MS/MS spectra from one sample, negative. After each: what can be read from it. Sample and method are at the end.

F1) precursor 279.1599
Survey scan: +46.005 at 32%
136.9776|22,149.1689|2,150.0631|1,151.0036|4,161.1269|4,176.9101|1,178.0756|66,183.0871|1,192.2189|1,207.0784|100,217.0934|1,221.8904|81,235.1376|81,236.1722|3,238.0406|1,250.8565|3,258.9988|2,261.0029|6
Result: Tentative composition C16H23O4-. Some main peaks are unassigned, so the spectrum may be mixed. Elutes at 4600 s. CE 35.

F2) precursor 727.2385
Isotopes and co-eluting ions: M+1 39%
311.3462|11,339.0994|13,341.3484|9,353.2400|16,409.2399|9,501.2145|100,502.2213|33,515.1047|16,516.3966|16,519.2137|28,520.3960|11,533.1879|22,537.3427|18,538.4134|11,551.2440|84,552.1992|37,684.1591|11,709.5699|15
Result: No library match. Formula candidates: C33H44O16P-, score 0.57. Top candidate: [M-H]- of C33H45O16P. Assuming C33H44O16P-: main product ions: 551.2440 C28H40O9P-, 519.2137 C27H36O8P-, 501.2145 C27H33O9-, 409.2399 C26H33O4-, 339.0994 C16H20O6P-. Elutes at 4592 s. CE 35.

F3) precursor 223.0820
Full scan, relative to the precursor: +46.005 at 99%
82.8842|2,160.8608|2,163.0248|100 (C5H7O6- (C3H8O lost)),176.8272|1,178.9093|3,181.1831|3,196.9172|1
Result: Tentative composition C8H15O7-. Confidence 0.65. Elutes at 4589 s. CE 35.

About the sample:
Listed for the study as a whole: Petroselinum crispum, blank sample
Mass spectrometer: LTQ-FT (Thermo Fisher Scientific)
Run details: organism: Petroselinum crispum; treatment: cultivation shelf grown; tissue: shoot; cultivar: Paramount
Dataset: LC-MS analysis of parsley
